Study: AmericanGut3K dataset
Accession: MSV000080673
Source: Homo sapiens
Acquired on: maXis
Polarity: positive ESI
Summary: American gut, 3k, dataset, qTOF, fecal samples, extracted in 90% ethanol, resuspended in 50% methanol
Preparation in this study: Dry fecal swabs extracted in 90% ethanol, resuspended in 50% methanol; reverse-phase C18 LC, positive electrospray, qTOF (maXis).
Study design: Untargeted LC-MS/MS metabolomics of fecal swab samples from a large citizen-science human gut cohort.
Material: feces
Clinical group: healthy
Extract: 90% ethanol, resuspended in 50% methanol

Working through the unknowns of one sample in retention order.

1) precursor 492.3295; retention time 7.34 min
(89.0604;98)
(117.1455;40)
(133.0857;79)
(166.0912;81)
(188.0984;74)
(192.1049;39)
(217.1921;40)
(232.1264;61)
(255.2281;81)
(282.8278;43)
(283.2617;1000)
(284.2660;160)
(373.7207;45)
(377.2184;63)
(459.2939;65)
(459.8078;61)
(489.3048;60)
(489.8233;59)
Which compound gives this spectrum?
Best ion formula, uncertain: C28H46NO6+. This scan alone may not settle the call.

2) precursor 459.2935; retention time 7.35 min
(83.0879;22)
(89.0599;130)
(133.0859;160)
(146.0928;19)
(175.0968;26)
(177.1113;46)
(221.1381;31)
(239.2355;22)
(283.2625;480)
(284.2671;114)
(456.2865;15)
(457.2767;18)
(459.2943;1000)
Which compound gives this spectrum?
Best ion formula, uncertain: C24H43O8+. This scan alone may not settle the call.

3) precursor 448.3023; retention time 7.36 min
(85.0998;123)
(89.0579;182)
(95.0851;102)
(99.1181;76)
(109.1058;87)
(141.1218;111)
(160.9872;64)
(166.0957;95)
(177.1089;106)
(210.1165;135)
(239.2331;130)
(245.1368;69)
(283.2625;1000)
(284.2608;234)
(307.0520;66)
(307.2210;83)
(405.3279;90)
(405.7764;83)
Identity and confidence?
Best ion formula, uncertain: C26H42NO5+. This scan alone may not settle the call.

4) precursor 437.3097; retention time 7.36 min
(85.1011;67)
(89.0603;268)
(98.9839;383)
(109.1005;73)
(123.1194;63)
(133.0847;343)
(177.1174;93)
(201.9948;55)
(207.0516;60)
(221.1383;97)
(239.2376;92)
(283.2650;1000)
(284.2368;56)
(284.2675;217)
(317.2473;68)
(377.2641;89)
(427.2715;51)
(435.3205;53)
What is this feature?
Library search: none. No confident formula. By mass alone: 109.1005 C8H13+, 89.0603 C4H9O2+, 85.1011 C6H13+.

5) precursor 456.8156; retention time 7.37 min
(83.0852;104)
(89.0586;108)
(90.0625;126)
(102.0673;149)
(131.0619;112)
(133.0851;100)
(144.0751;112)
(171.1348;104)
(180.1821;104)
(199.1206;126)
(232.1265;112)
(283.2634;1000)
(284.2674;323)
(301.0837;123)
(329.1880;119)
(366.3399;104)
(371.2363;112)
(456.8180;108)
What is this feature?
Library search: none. No confident formula. By mass alone: 89.0586 C4H9O2+, 83.0852 C6H11+.

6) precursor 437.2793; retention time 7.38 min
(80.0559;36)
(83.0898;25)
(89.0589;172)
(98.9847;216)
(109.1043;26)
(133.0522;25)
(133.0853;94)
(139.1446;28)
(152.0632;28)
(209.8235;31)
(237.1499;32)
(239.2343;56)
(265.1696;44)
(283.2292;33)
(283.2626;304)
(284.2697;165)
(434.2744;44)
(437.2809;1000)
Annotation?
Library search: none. No confident formula. By mass alone: 89.0589 C4H9O2+.

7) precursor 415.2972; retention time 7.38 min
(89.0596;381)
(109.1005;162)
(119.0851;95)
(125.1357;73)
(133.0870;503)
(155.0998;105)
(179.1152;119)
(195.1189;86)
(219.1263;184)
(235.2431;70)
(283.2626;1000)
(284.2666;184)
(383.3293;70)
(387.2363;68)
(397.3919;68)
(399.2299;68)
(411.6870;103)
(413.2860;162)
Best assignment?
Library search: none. No confident formula. By mass alone: 119.0851 C9H11+, 109.1005 C8H13+, 89.0596 C4H9O2+.

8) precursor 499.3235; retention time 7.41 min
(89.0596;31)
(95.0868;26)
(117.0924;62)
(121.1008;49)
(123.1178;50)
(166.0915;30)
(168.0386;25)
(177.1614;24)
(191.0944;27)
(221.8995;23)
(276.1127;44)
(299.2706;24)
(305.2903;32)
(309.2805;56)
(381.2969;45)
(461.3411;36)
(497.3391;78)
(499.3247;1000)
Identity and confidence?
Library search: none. No confident formula. By mass alone: 121.1008 C9H13+, 89.0596 C4H9O2+.

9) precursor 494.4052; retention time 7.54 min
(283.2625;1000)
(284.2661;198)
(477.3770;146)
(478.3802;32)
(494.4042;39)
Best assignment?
Ion formula C26H56NO7+; adduct and structure open. Some main peaks are unassigned, so the spectrum may be mixed.

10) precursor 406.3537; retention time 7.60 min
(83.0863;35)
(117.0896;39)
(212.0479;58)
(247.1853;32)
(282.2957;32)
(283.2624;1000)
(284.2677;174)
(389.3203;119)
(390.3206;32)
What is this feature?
Best ion formula, uncertain: C22H48NO5+. This scan alone may not settle the call. Some main peaks are unassigned, so the spectrum may be mixed.

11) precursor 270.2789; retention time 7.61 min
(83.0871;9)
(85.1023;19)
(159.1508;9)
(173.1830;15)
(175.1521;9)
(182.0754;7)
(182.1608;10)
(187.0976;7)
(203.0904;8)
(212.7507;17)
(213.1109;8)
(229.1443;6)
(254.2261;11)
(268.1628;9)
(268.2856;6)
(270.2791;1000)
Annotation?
Best ion formula, uncertain: C17H36NO+.

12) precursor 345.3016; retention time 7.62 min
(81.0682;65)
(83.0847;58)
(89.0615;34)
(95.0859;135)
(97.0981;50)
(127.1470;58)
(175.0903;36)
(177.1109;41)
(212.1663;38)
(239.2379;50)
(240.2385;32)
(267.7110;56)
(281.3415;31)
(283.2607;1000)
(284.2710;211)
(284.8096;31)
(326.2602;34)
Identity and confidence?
Likely 2-(2-hydroxyethoxy)ethyl hexadecanoate, CCCCCCCCCCCCCCCC(=O)OCCOCCO or a close isomer (C20H40O4, [M+H]+). Likely class: Fatty Acyls.
Ranked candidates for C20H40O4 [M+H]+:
- 78% 2-(2-hydroxyethoxy)ethyl hexadecanoate, CCCCCCCCCCCCCCCC(=O)OCCOCCO
- 22% none of these

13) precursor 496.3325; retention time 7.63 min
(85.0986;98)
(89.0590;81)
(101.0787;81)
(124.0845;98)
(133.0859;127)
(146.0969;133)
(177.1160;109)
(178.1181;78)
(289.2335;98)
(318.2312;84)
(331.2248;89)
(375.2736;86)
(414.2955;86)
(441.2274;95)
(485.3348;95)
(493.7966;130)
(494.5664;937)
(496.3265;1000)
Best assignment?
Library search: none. No confident formula. By mass alone: 146.0969 C10H12N+, 133.0859 C6H13O3+, 89.0590 C4H9O2+.

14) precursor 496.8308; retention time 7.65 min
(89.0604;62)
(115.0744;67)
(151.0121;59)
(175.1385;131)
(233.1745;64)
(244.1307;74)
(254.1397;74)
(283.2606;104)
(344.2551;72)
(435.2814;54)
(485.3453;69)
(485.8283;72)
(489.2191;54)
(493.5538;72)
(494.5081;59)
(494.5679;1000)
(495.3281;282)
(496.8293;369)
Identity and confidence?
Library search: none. No confident formula. By mass alone: 89.0604 C4H9O2+.

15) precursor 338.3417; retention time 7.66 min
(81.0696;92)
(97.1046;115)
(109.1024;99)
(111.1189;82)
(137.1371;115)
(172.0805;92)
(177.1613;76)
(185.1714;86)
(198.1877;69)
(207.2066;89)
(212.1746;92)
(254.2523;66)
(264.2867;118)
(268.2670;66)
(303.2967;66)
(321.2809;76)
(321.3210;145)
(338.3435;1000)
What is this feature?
Ion formula C22H44NO+; adduct and structure open. This scan alone may not settle the call.

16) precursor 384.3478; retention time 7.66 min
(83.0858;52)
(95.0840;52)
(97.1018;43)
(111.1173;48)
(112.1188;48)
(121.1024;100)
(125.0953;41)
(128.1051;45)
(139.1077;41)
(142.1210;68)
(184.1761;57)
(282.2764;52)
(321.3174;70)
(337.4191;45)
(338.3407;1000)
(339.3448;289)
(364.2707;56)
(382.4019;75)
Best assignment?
Best ion formula, uncertain: C23H46NO3+. This scan alone may not settle the call.

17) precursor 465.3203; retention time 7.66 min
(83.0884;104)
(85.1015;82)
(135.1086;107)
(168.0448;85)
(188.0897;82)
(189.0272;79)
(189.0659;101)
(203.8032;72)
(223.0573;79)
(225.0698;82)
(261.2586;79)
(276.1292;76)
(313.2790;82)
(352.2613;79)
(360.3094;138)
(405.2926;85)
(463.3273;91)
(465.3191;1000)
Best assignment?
Best ion formula, uncertain: C27H45O6+. This scan alone may not settle the call.

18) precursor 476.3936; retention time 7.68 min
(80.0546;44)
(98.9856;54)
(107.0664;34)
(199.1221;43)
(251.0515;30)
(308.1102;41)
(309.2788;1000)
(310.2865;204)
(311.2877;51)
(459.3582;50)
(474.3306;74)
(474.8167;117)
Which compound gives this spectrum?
Best ion formula, uncertain: C26H54NO6+. This scan alone may not settle the call. Some main peaks are unassigned, so the spectrum may be mixed.

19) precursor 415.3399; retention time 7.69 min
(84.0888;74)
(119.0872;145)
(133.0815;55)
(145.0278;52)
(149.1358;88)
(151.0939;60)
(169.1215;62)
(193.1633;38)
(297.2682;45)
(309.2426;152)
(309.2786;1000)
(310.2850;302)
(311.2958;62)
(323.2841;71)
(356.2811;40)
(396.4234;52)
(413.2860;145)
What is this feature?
Tentatively 2-[2-(2-hydroxyethoxy)ethoxy]ethyl (Z)-octadec-9-enoate, CCCCCCCCC=CCCCCCCCC(=O)OCCOCCOCCO or a related isomer (C24H46O5, [M+H]+). This scan alone may not settle the call.
Ranked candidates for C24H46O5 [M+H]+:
- 61% 2-[2-(2-hydroxyethoxy)ethoxy]ethyl (Z)-octadec-9-enoate, CCCCCCCCC=CCCCCCCCC(=O)OCCOCCOCCO
- 39% none of these

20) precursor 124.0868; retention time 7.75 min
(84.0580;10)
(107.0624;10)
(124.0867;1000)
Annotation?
Ion formula C6H10N3+; adduct and structure open. This scan alone may not settle the call.

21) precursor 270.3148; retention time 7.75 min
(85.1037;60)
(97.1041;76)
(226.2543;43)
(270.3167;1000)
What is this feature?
Best ion formula, uncertain: C18H40N+. This scan alone may not settle the call.

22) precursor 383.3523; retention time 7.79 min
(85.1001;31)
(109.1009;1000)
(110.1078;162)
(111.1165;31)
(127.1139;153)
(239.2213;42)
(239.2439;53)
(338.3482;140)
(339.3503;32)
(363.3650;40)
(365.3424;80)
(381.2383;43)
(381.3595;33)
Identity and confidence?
Likely formula C24H46O3 ([M+H]+, ion C24H47O3+).

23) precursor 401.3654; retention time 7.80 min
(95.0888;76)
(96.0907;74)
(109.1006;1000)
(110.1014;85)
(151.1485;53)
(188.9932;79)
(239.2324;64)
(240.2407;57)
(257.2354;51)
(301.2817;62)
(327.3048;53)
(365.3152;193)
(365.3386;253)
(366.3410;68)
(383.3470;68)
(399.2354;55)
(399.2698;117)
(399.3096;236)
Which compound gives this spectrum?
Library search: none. Tentative formulas, best first: C25H45N4+ 0.09. By mass alone: 151.1485 C11H19+, 109.1006 C8H13+.

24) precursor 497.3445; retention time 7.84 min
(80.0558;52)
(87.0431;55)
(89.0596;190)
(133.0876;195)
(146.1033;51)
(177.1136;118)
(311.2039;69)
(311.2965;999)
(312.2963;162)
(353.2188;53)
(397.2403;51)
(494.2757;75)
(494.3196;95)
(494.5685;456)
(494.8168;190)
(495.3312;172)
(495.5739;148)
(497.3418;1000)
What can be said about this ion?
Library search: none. No confident formula. By mass alone: 89.0596 C4H9O2+, 87.0431 C4H7O2+.

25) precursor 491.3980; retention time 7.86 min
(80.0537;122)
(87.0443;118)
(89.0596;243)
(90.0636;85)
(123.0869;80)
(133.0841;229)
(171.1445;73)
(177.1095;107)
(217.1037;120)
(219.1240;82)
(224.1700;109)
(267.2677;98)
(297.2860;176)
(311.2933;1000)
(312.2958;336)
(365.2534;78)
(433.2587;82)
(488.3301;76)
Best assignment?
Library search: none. No confident formula. By mass alone: 89.0596 C4H9O2+, 87.0443 C4H7O2+.
